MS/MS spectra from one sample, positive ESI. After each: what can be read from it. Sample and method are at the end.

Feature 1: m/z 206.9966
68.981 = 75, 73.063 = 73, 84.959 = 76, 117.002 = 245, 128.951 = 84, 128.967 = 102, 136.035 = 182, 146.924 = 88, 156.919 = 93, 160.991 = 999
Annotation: Probably not a sample metabolite as such: calcium adduct ion, CaC8H7O4+. RT 577 s.

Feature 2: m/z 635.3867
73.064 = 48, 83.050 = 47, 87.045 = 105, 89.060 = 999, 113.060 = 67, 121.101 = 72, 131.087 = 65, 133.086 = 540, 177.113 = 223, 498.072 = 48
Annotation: Likely HO-PEG14-OH, OCCOCCOCCOCCOCCOCCOCCOCCOCCOCCOCCOCCOCCOCCO (C28H58O15, [M+H]+). A better scan would help confirm this. RT 577 s.
Assigned peaks: 177.113 = C8H17O4+; 133.086 = C6H13O3+; 131.087 = C10H11+; 121.101 = C9H13+; 113.060 = C6H9O2+; 89.060 = C4H9O2+; 87.045 = C4H7O2+; 83.050 = C5H7O+; 73.064 = C4H9O+
Candidates for C28H58O15 [M+H]+, with the chance of each: HO-PEG14-OH, OCCOCCOCCOCCOCCOCCOCCOCCOCCOCCOCCOCCOCCOCCO 0.77; something else 0.23

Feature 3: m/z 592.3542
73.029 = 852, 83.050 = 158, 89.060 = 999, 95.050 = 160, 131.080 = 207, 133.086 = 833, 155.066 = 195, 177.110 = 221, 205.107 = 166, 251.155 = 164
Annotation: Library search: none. No confident formula. RT 581 s.

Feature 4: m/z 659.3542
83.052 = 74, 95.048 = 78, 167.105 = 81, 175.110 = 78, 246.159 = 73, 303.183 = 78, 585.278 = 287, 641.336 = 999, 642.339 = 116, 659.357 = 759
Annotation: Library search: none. No confident formula. RT 583 s.

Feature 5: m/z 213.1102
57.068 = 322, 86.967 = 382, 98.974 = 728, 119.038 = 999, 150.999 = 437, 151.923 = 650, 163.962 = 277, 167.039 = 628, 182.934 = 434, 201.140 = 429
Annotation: Best ion formula, uncertain: C9H18NaO4+. This ion alone may not settle the call. Some main peaks are unassigned, so the spectrum may be mixed. RT 583 s.

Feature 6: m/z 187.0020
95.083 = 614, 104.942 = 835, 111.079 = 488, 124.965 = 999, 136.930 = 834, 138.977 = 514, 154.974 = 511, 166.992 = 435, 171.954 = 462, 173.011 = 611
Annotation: Likely inorganic or metal-containing ion. A better scan would help confirm this. RT 588 s.

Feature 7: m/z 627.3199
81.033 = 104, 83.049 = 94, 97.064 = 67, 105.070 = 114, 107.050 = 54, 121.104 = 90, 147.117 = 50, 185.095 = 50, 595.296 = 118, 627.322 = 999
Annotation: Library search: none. No confident formula. Mass differences fit CH4O to 595.296. RT 589 s.

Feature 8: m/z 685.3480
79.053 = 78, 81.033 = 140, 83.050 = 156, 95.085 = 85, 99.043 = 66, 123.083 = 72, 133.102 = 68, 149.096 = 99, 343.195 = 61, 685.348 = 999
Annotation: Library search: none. No confident formula. RT 597 s.

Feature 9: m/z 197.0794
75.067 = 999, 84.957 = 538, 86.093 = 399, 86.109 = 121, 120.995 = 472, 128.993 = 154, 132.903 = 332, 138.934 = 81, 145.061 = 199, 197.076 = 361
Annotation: Composition C8H14NaO4+; not identified further. This ion alone may not settle the call. Some main peaks are unassigned, so the spectrum may be mixed. RT 598 s.

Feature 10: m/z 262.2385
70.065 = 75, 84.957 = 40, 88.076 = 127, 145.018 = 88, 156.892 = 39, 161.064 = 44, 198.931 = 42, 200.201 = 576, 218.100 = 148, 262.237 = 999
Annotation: Ion C14H32NO3+, likely [M+H]+ of C14H31NO3; structure open. RT 606 s.
Assigned peaks: 262.237 = C14H32NO3+ precursor; 200.201 = C12H26NO+; 88.076 = C4H10NO+; 70.065 = C4H8N+

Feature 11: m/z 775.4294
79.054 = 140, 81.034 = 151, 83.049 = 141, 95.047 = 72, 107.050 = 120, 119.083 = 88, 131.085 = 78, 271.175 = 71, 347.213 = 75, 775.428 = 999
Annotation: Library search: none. No confident formula. RT 608 s.

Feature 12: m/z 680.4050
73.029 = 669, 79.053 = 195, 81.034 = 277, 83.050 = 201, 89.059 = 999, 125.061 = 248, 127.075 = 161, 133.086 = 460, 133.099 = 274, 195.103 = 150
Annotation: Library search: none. No confident formula. RT 610 s.

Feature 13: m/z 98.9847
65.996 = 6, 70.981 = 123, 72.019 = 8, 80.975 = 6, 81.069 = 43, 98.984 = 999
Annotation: Likely inorganic or metal-containing ion. A better scan would help confirm this. RT 611 s.

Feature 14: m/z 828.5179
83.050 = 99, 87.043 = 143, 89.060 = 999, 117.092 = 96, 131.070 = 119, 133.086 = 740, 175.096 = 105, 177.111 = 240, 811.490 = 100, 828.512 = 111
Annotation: Tentatively OCCOCCOCCOCCOCCOCCOCCOCCOCCOCCOCCOCCOCCOCCOCCOCCOCCOCCO (C36H74O19, [M+NH4]+). RT 628 s.
Assigned peaks: 828.512 = C36H78NO19+ precursor; 811.490 = C36H75O19+; 175.096 = C8H15O4+; 133.086 = C6H13O3+; 131.070 = C6H11O3+; 117.092 = C6H13O2+; 89.060 = C4H9O2+; 87.043 = C4H7O2+; 83.050 = C5H7O+
Candidates for C36H74O19 [M+NH4]+, with the chance of each: OCCOCCOCCOCCOCCOCCOCCOCCOCCOCCOCCOCCOCCOCCOCCOCCOCCOCCO 0.64; something else 0.36

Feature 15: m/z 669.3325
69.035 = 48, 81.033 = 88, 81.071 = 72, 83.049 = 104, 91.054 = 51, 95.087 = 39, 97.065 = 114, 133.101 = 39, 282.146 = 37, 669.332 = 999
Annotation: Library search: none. No confident formula. RT 630 s.

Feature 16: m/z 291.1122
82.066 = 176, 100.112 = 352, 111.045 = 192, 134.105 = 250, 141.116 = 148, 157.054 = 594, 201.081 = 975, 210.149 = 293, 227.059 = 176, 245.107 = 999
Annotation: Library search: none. No confident formula. Mass differences fit CH2O2 to 245.107. RT 632 s.

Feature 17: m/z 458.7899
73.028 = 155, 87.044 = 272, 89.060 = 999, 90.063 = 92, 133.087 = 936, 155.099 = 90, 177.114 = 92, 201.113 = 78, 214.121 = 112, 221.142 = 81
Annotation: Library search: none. No confident formula. RT 649 s.

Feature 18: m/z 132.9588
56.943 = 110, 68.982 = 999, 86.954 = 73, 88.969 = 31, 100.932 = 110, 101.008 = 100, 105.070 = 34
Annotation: Likely inorganic or metal-containing ion. RT 654 s.

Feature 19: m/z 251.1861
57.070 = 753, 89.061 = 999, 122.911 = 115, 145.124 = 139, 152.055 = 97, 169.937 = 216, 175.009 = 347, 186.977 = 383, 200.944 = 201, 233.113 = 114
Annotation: Best ion formula, uncertain: C12H27O5+. RT 658 s.

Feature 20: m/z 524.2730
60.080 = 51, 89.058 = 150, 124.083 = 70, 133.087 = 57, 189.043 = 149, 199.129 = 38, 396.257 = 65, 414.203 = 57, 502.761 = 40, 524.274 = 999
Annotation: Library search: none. No confident formula. RT 666 s.

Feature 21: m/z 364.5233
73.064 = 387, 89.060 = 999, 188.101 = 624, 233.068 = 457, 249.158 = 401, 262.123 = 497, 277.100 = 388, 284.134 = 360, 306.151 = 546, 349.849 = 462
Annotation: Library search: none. No confident formula. RT 673 s.

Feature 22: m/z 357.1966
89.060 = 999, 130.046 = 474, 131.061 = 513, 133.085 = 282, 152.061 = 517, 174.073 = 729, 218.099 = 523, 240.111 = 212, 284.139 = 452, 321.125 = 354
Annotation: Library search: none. No confident formula. RT 674 s.

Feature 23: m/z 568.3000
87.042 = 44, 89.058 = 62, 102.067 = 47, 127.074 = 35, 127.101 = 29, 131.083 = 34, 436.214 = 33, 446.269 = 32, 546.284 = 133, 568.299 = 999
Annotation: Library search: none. No confident formula. RT 680 s.

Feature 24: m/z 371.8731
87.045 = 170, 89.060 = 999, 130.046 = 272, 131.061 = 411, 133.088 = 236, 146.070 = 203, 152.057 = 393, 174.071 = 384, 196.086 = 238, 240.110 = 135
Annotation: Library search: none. No confident formula. RT 680 s.

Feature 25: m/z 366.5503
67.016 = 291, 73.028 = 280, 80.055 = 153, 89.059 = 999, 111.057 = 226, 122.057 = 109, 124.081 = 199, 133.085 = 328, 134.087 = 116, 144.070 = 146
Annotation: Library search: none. No confident formula. RT 682 s.

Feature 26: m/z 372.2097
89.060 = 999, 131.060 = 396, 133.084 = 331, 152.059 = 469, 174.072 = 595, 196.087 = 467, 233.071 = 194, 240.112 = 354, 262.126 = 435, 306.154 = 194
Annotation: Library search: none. No confident formula. RT 685 s.

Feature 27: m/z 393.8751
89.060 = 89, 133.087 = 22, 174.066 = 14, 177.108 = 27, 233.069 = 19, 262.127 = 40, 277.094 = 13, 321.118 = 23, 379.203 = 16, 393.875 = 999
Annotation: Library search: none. No confident formula. RT 686 s.

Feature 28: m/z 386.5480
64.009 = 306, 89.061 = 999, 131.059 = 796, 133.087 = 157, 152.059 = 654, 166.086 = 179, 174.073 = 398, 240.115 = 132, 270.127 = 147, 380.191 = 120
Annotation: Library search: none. No confident formula. RT 687 s.

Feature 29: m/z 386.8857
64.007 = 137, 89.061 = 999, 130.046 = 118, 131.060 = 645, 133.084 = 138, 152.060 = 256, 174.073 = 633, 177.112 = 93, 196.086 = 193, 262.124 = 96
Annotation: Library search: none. No confident formula. RT 688 s.

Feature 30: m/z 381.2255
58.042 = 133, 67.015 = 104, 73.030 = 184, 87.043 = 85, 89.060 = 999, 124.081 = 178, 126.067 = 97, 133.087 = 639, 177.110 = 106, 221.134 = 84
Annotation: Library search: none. No confident formula. RT 690 s.

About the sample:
Organism or sample type: Mus musculus
MS platform: 6545 Q-TOF LC/MS
Study design: Bronchoalveolar lavage fluid from mice with or without induced acute respiratory distress syndrome (ARDS) was profiled by untargeted LC-MS/MS. ARDS mice received sham, LPS, or engineered extracellular vesicles (IL4 or IL10) treatments, compared with healthy controls.
Extract: chloroform-methanol-water (1:3:1)
Latitude and longitude as deposited: 40.00 N, 83.02 W
Material: bronchoalveolar lavage fluid
Health: ARDS
Treatment: ARDS, LPS
Data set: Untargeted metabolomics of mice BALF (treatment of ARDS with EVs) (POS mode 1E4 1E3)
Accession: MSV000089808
